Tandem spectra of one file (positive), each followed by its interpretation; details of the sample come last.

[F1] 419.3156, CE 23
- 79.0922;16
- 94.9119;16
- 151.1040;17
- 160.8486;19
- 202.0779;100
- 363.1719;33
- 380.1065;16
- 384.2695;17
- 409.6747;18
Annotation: Ion formula probably C26H43O4+. The spectrum may be mixed. Retention 12.7 min.

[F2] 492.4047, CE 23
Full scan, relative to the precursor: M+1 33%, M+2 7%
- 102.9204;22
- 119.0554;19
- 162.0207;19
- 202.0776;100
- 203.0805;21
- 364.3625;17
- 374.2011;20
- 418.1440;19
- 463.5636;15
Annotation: Ion formula probably C30H54NO4+. A better scan would help confirm this. Much of the strong signal is not assigned to this ion. Retention 12.7 min.

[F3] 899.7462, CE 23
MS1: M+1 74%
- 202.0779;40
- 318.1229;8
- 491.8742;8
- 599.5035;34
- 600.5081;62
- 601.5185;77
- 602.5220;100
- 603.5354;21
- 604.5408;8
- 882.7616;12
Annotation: Composition C55H104KO6+; not identified further. Another ion of the same compound would help confirm this. Retention 12.7 min.

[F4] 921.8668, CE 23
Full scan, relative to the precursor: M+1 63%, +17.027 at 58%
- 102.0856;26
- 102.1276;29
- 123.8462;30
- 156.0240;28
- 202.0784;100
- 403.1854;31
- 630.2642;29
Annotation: Ion formula probably C58H114NO6+. The selected precursor is its M+1 isotope peak. Retention 12.7 min.

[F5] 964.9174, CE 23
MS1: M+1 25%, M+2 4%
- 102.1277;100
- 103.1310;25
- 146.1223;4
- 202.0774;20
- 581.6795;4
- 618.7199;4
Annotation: Ion formula probably C61H120NO6+. The selected precursor is its M+2 isotope peak. (p = 0.74). Retention 12.7 min.

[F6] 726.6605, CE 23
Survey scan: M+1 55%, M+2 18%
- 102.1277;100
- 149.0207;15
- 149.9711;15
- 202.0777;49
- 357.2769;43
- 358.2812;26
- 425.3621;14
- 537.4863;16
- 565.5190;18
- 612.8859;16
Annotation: Composition C44H88NO6+; not identified further. Retention 12.7 min.

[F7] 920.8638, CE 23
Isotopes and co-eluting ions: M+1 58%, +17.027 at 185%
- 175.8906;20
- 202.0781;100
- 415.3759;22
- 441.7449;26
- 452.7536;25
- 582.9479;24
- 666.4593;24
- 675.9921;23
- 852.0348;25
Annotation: Ion formula probably C58H114NO6+. Much of the strong signal is not assigned to this ion. Retention 12.7 min.

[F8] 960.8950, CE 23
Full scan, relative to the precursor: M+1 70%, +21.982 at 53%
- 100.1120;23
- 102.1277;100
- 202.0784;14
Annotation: Ion formula probably C61H118NO6+. Class: Glycerolipids. (p = 0.83). Retention 12.7 min.

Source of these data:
Sample origin: Homo sapiens
Instrument: Thermo Orbitrap Exploris 240
Study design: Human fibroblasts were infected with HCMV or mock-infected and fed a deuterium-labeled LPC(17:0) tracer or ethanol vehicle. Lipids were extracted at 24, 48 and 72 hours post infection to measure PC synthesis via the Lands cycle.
Strain: HFF-hTERT fibroblasts
Material: cultured fibroblast cells
Time: 24 hours post infection
Treatment: HCMV infection (TB40/E-GFP)
Study: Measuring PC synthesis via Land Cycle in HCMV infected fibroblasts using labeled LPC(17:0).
